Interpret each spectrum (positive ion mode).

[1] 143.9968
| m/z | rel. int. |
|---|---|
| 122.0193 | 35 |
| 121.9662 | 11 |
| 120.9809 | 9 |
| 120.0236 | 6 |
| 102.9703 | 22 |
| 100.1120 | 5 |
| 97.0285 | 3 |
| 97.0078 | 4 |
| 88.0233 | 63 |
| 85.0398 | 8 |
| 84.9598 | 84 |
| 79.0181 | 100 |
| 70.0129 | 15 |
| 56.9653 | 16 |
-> Fragments with one fitting formula: 79.0181 C5H3O+. Retention 2.5 min.

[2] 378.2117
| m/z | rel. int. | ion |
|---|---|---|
| 123.0808 | 4 |  |
| 109.0652 | 3 |  |
| 99.0442 | 4 | C5H7O2+ |
| 95.0857 | 6 | C7H11+ |
| 89.1076 | 7 | C4H13N2+ |
| 89.0599 | 8 |  |
| 88.1125 | 3 |  |
| 88.0758 | 100 | C4H10NO+ |
| 86.0967 | 8 | C5H12N+ |
| 70.0656 | 10 | C4H8N+ |
-> Best ion formula, uncertain: C18H28N5O4+. A better scan would help confirm this. (p = 0.52). Retention 2.7 min.

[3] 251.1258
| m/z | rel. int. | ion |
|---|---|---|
| 251.1255 | 100 | precursor |
| 233.1541 | 57 |  |
| 215.1442 | 28 |  |
| 175.1121 | 27 | C12H15O+ (H5NaO3 lost) |
| 173.1328 | 23 |  |
| 133.1015 | 33 | C10H13+ |
| 123.0807 | 28 | C8H11O+ |
| 119.0859 | 21 | C9H11+ |
| 107.0859 | 24 | C8H11+ |
| 105.0702 | 27 | C8H9+ |
| 95.0856 | 39 | C7H11+ |
| 93.0701 | 25 | C7H9+ |
| 85.0649 | 21 | C5H9O+ |
| 81.0701 | 24 | C6H9+ |
-> Best ion formula, uncertain: C12H20NaO4+. (p = 0.59). Retention 2.8 min.

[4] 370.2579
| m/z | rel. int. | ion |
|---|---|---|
| 370.2597 | 100 | precursor |
| 312.0827 | 2 |  |
| 311.0819 | 2 |  |
| 286.2015 | 5 | C15H28NO4+ (C5H8O lost) |
| 269.1932 | 2 |  |
| 268.1906 | 29 | C15H26NO3+ |
| 150.0774 | 6 |  |
| 142.1226 | 20 | C8H16NO+ |
| 124.1122 | 31 | C8H14N+ |
| 95.0858 | 2 | C7H11+ |
| 95.0491 | 2 | C6H7O+ |
| 89.0599 | 7 |  |
| 87.0439 | 2 | C4H7O2+ |
| 59.0609 | 24 |  |
-> Best ion formula, uncertain: C20H36NO5+. (p = 0.85). Retention 2.6 min.

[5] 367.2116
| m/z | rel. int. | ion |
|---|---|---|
| 367.2106 | 11 | precursor |
| 175.1335 | 6 | C9H19O3+ |
| 117.0911 | 27 | C6H13O2+ |
| 99.0442 | 6 | C5H7O2+ |
| 59.0497 | 100 | C3H7O+ |
| 57.0340 | 10 | C3H5O+ |
-> Ion formula C20H31O6+; adduct and structure open. A better scan would help confirm this. (p = 0.93). Retention 2.7 min.

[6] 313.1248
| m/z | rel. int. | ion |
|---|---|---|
| 313.1255 | 100 | precursor |
| 213.0736 | 20 | C8H14NaO5+ |
| 210.0818 | 2 |  |
| 209.0787 | 37 | C9H14NaO4+ |
| 127.0367 | 3 | C4H8NaO3+ |
-> [M+Na]+ of C13H22O7; best candidate, uncertain: COC(=O)CC(C)OC(=O)CC(C)OC(=O)CC(C)O. (p = 0.61). Retention 2.7 min.
Ranked candidates for C13H22O7 [M+Na]+: 61% COC(=O)CC(C)OC(=O)CC(C)OC(=O)CC(C)O; 39% something else

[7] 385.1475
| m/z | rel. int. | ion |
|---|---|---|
| 385.1476 | 100 | precursor |
| 286.0975 | 2 |  |
| 285.0945 | 17 | C11H18NaO7+ |
| 281.0995 | 18 | C12H18NaO6+ |
| 249.0657 | 2 |  |
| 213.0729 | 4 | C8H14NaO5+ |
| 209.0788 | 25 | C9H14NaO4+ |
| 199.0580 | 18 | C7H12NaO5+ |
| 195.0627 | 3 | C8H12NaO4+ |
| 181.0472 | 4 | C7H10NaO4+ |
| 135.0805 | 1 |  |
| 120.0443 | 1 |  |
| 107.0855 | 1 |  |
| 81.0701 | 1 |  |
-> Best ion formula, uncertain: C16H26NaO9+. A better scan would help confirm this. (p = 0.71). Retention 2.9 min.

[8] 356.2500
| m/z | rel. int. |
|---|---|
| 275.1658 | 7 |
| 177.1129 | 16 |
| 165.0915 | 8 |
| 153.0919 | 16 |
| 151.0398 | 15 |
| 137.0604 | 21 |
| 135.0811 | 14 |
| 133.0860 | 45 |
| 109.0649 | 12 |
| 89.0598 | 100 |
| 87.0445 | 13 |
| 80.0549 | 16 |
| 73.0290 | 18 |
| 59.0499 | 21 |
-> Fragments with one fitting formula: 153.0919 C9H13O2+, 137.0604 C8H9O2+, 135.0811 C9H11O+, 89.0598 C4H9O2+, 87.0445 C4H7O2+, 73.0290 C3H5O2+, 59.0499 C3H7O+. Possible markers: 89.0598 (polyethylene glycol unit). Retention 2.5 min.

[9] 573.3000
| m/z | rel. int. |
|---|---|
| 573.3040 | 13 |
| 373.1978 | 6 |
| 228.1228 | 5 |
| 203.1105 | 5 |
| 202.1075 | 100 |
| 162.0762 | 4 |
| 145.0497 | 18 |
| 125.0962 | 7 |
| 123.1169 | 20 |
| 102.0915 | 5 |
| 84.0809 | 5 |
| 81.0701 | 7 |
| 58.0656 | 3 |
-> Fragments with one fitting formula: 123.1169 C9H15+, 84.0809 C5H10N+, 81.0701 C6H9+. Ranked ion formulas (unconfirmed): C27H45N2O11+ 0.13. Retention 2.6 min.

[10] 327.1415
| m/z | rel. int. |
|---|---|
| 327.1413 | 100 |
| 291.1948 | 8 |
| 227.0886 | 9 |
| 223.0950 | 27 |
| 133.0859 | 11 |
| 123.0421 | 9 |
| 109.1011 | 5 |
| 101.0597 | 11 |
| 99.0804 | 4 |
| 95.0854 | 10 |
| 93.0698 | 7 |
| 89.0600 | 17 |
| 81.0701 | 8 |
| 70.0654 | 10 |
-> Fragments with one fitting formula: 109.1011 C8H13+, 95.0854 C7H11+, 93.0698 C7H9+, 89.0600 C4H9O2+, 81.0701 C6H9+, 70.0654 C4H8N+. Possible markers: 89.0600 (polyethylene glycol unit), 70.0654 (proline immonium). Retention 2.9 min.

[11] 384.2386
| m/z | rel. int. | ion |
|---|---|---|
| 384.2396 | 100 | precursor |
| 311.0793 | 54 |  |
| 302.1964 | 12 | C15H28NO5+ (C5H6O lost) |
| 284.1850 | 27 | C15H26NO4+ |
| 158.1181 | 89 | C8H16NO2+ |
| 134.0968 | 32 |  |
| 133.0859 | 14 | C6H13O3+ |
| 124.1122 | 29 |  |
| 105.0701 | 13 | C8H9+ |
| 99.0440 | 25 | C5H7O2+ |
| 89.0599 | 67 | C4H9O2+ |
| 87.0442 | 26 | C4H7O2+ |
| 74.0967 | 49 |  |
| 73.0288 | 12 | C3H5O2+ |
-> Best ion formula, uncertain: C20H34NO6+. A better scan would help confirm this. (p = 0.87). Retention 2.6 min.

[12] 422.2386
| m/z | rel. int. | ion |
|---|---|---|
| 269.1748 | 40 | C15H25O4+ |
| 229.1441 | 45 | C12H21O4+ |
| 173.1178 | 25 | C9H17O3+ |
| 133.0862 | 25 | C6H13O3+ |
| 109.1015 | 29 | C8H13+ |
| 109.0654 | 15 | C7H9O+ |
| 101.0598 | 31 | C5H9O2+ |
| 97.0649 | 13 | C6H9O+ |
| 93.0701 | 13 | C7H9+ |
| 89.0599 | 36 | C4H9O2+ |
| 87.0441 | 100 | C4H7O2+ |
| 83.0494 | 25 | C5H7O+ |
| 69.0340 | 48 | C4H5O+ |
| 59.0610 | 24 |  |
-> Best ion formula, uncertain: C19H36NO9+. Retention 2.9 min.

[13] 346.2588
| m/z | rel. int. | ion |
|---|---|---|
| 346.2608 | 16 | precursor |
| 211.1336 | 6 |  |
| 173.1175 | 9 | C9H17O3+ |
| 160.1331 | 11 | C8H18NO2+ |
| 133.0859 | 3 |  |
| 107.0857 | 6 | C8H11+ |
| 95.0858 | 3 |  |
| 89.0599 | 10 |  |
| 69.0338 | 3 |  |
| 60.0449 | 100 |  |
-> Best ion formula, uncertain: C18H36NO5+. A better scan would help confirm this. (p = 0.90). Retention 2.6 min.

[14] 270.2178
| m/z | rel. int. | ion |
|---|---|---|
| 235.1341 | 6 |  |
| 227.2120 | 21 | C13H27N2O+ (HNCO lost) |
| 210.1855 | 100 | C13H24NO+ (CH4N2O lost) |
| 151.1121 | 12 | C10H15O+ |
| 133.1016 | 15 | C10H13+ |
| 133.0649 | 6 | C9H9O+ |
| 123.0807 | 6 | C8H11O+ |
| 119.0854 | 7 | C9H11+ |
| 113.0599 | 12 | C6H9O2+ |
| 109.1012 | 14 | C8H13+ |
| 107.0854 | 13 | C8H11+ |
| 95.0856 | 12 | C7H11+ |
| 81.0700 | 16 | C6H9+ |
| 67.0546 | 6 | C5H7+ |
-> Best ion formula, uncertain: C14H28N3O2+. (p = 0.51). Retention 2.6 min.

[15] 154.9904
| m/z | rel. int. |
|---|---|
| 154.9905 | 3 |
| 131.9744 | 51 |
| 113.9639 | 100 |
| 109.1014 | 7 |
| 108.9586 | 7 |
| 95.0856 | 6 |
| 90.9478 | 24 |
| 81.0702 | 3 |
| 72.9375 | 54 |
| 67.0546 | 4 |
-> Likely inorganic or metal-containing ion. (p = 0.80). Retention 2.8 min.

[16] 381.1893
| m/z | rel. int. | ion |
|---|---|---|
| 141.0911 | 38 | C8H13O2+ |
| 135.0805 | 7 | C9H11O+ |
| 127.0758 | 6 | C7H11O2+ |
| 125.0963 | 100 | C8H13O+ |
| 115.0395 | 7 | C5H7O3+ |
| 107.0856 | 40 | C8H11+ |
| 101.0600 | 26 | C5H9O2+ |
| 99.0443 | 18 | C5H7O2+ |
| 95.0856 | 12 | C7H11+ |
| 95.0494 | 6 | C6H7O+ |
| 83.0494 | 54 | C5H7O+ |
| 81.0701 | 8 | C6H9+ |
| 71.0495 | 7 | C4H7O+ |
| 69.0339 | 12 | C4H5O+ |
-> Ion C20H29O7+, likely [M+H]+ of C20H28O7; structure open. A better scan would help confirm this. (p = 0.81). Retention 2.7 min.

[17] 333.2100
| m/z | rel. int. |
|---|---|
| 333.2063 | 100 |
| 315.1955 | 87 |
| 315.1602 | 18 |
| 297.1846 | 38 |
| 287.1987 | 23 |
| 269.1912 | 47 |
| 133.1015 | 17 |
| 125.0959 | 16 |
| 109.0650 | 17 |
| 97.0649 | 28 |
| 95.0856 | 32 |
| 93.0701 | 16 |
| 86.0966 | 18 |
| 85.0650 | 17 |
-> Fragments with one fitting formula: 133.1015 C10H13+, 109.0650 C7H9O+, 95.0856 C7H11+, 93.0701 C7H9+, 86.0966 C5H12N+, 85.0650 C5H9O+. Possible markers: 86.0966 (leucine or isoleucine immonium). Retention 2.7 min.

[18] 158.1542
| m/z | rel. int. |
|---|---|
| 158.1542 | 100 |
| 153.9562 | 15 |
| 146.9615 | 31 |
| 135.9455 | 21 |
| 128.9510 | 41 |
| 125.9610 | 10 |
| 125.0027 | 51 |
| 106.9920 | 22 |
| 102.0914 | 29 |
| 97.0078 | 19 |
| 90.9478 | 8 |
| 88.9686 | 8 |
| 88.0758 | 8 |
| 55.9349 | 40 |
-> Ion C9H20NO+, likely [M+H]+ of C9H19NO; structure open. Some main peaks are unassigned, so the spectrum may be mixed. Retention 2.8 min.

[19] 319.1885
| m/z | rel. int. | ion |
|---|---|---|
| 319.1888 | 100 | precursor |
| 301.1781 | 13 | C17H26NaO3+ (H2O lost) |
| 149.0967 | 4 | C10H13O+ |
| 147.1172 | 4 | C11H15+ |
| 123.0808 | 4 | C8H11O+ |
| 119.0860 | 4 | C9H11+ |
| 109.1014 | 8 | C8H13+ |
| 107.0857 | 8 | C8H11+ |
| 99.0439 | 4 | C5H7O2+ |
| 95.0857 | 14 | C7H11+ |
| 93.0701 | 4 | C7H9+ |
| 85.0650 | 5 | C5H9O+ |
| 81.0702 | 13 | C6H9+ |
| 67.0548 | 4 | C5H7+ |
-> Ion C17H28NaO4+, likely [M+Na]+ of C17H28O4; structure open. (p = 0.74). Retention 2.9 min.

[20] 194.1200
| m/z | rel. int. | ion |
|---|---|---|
| 194.1176 | 100 | precursor |
| 136.0475 | 2 |  |
| 135.0441 | 54 | C8H7O2+ (C3H9N lost) |
| 107.0492 | 3 | C7H7O+ (C4H9NO lost) |
| 89.0599 | 4 |  |
| 58.0656 | 19 | C3H8N+ |
-> Ion C11H16NO2+, likely [M+H]+ of C11H15NO2; structure open. (p = 0.83). Retention 2.6 min.
Ranked candidates for C11H15NO2 [M+H]+: 20% Butyl 4-aminobenzoate, CCCCOC(=O)c1ccc(N)cc1; 4% pentyl pyridine-4-carboxylate, CCCCCOC(=O)c1ccncc1; 76% something else

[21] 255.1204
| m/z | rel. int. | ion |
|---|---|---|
| 255.1201 | 100 | precursor |
| 250.9392 | 13 |  |
| 237.0668 | 31 |  |
| 232.9283 | 27 |  |
| 204.9336 | 11 |  |
| 176.9385 | 10 |  |
| 135.1173 | 20 | C10H15+ |
| 119.0858 | 9 | C9H11+ |
| 107.0854 | 18 | C8H11+ |
| 97.0649 | 10 | C6H9O+ |
| 93.0700 | 13 | C7H9+ |
| 84.9599 | 12 |  |
| 81.0702 | 11 | C6H9+ |
| 67.0547 | 12 | C5H7+ |
-> Ion formula C11H20NaO5+; adduct and structure open. This ion alone may not settle the call. (p = 0.93). Retention 2.8 min.

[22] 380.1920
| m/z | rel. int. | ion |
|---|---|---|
| 277.1280 | 7 | C12H21O7+ |
| 245.1018 | 8 | C11H17O6+ |
| 205.1075 | 4 | C9H17O5+ |
| 191.0915 | 12 | C8H15O5+ |
| 177.0762 | 5 | C7H13O5+ |
| 173.0813 | 4 | C8H13O4+ |
| 159.0656 | 11 | C7H11O4+ |
| 155.0703 | 11 | C8H11O3+ |
| 141.0548 | 21 | C7H9O3+ |
| 119.0704 | 15 | C5H11O3+ |
| 101.0599 | 17 | C5H9O2+ |
| 87.0442 | 25 | C4H7O2+ |
| 69.0339 | 100 | C4H5O+ |
| 59.0497 | 8 | C3H7O+ |
-> Ion C16H30NO9+, likely [M+NH4]+ of C16H26O9; structure open. (p = 0.90). Retention 2.9 min.
Ranked candidates for C16H26O9 [M+NH4]+: 42% CC(O)CC(=O)OC(C)CC(=O)OC(C)CC(=O)OC(C)CC(=O)O; 58% something else

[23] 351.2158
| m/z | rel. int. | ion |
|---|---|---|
| 351.2156 | 100 | precursor |
| 333.1672 | 11 |  |
| 315.1968 | 12 | C20H27O3+ (2 H2O lost) |
| 266.1757 | 16 |  |
| 144.0658 | 47 |  |
| 126.0547 | 20 |  |
| 125.0965 | 11 | C8H13O+ |
| 109.0647 | 12 | C7H9O+ |
| 107.0855 | 11 | C8H11+ |
| 99.0442 | 14 | C5H7O2+ |
| 95.0857 | 7 | C7H11+ |
| 93.0701 | 6 | C7H9+ |
| 85.0650 | 11 | C5H9O+ |
| 81.0703 | 7 | C6H9+ |
-> Ion formula C20H31O5+; adduct and structure open. (p = 0.97). Retention 2.6 min.

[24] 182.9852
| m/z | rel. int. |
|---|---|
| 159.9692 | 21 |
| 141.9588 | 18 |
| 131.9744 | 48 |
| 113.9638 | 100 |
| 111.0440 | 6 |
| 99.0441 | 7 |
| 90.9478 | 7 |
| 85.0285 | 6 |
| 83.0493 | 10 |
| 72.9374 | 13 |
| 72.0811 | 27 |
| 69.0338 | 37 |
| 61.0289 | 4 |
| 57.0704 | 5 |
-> Reads as iron adduct ion (FeC5H7N2O2+). (p = 0.82). Retention 2.6 min.

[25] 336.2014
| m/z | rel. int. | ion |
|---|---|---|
| 336.2029 | 10 | precursor |
| 205.1077 | 36 | C9H17O5+ |
| 187.0975 | 8 | C9H15O4+ |
| 173.0810 | 26 | C8H13O4+ |
| 155.0705 | 31 | C8H11O3+ |
| 119.0704 | 76 | C5H11O3+ |
| 101.0598 | 62 | C5H9O2+ |
| 87.0442 | 42 | C4H7O2+ |
| 69.0338 | 100 | C4H5O+ |
| 59.0496 | 20 | C3H7O+ |
-> Ion C15H30NO7+, likely [M+NH4]+ of C15H26O7; structure open. (p = 0.88). Retention 2.6 min.

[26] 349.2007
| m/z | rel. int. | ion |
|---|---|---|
| 349.1999 | 100 | precursor |
| 331.1885 | 19 |  |
| 313.1801 | 10 | C20H25O3+ (2 H2O lost) |
| 303.1953 | 17 | C19H27O3+ (CH2O2 lost) |
| 285.1835 | 19 | C19H25O2+ (CH2O2 + H2O lost) |
| 159.1171 | 10 | C12H15+ |
| 151.1116 | 11 | C10H15O+ |
| 109.1015 | 13 | C8H13+ |
| 107.0857 | 16 | C8H11+ |
| 101.0598 | 11 | C5H9O2+ |
| 99.0444 | 13 | C5H7O2+ |
| 93.0702 | 10 | C7H9+ |
| 81.0701 | 12 | C6H9+ |
| 71.0497 | 10 | C4H7O+ |
-> Ion C20H29O5+, likely [M+H]+ of C20H28O5; structure open. (p = 0.72). Retention 2.7 min.

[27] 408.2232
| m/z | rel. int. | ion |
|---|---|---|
| 391.2106 | 13 |  |
| 277.1284 | 15 | C12H21O7+ |
| 191.0910 | 28 | C8H15O5+ |
| 155.0706 | 12 | C8H11O3+ |
| 141.0547 | 15 | C7H9O3+ |
| 107.0857 | 15 | C8H11+ |
| 101.0597 | 30 | C5H9O2+ |
| 99.0444 | 10 | C5H7O2+ |
| 95.0858 | 15 | C7H11+ |
| 93.0700 | 12 | C7H9+ |
| 87.0440 | 14 | C4H7O2+ |
| 83.0493 | 10 | C5H7O+ |
| 81.0701 | 28 | C6H9+ |
| 69.0339 | 100 | C4H5O+ |
-> Best ion formula, uncertain: C18H34NO9+. (p = 0.51). Retention 2.9 min.

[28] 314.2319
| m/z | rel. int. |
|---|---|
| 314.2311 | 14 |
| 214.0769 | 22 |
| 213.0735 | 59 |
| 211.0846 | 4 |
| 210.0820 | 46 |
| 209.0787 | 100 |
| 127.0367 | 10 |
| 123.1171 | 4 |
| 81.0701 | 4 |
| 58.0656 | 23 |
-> Ion formula C17H32NO4+; adduct and structure open. A better scan would help confirm this. Retention 2.6 min.

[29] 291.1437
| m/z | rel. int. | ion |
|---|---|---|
| 173.0810 | 4 |  |
| 155.0706 | 9 | C8H11O3+ |
| 119.0704 | 37 | C5H11O3+ |
| 105.0548 | 6 | C4H9O3+ |
| 101.0599 | 55 | C5H9O2+ |
| 87.0442 | 46 | C4H7O2+ |
| 83.0493 | 4 | C5H7O+ |
| 69.0339 | 100 | C4H5O+ |
| 59.0496 | 34 | C3H7O+ |
-> [M+H]+ of C13H22O7; best candidate, uncertain: COC(=O)CC(C)OC(=O)CC(C)OC(=O)CC(C)O. Class: Carboxylic acids and derivatives. (p = 0.54). Retention 2.7 min.
Ranked candidates for C13H22O7 [M+H]+: 54% COC(=O)CC(C)OC(=O)CC(C)OC(=O)CC(C)O; 4% 3-[3-(4-hydroxybutanoyloxy)pentanoyloxy]butanoic acid, CCC(CC(=O)OC(C)CC(=O)O)OC(=O)CCCO; 42% something else

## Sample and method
Source given for the study: environmental samples
Instrument: Q Exactive
Preparation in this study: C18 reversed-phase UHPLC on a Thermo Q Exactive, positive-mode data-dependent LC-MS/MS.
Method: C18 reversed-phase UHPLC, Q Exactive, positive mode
Project: EMP 500 Metabolomics
Repository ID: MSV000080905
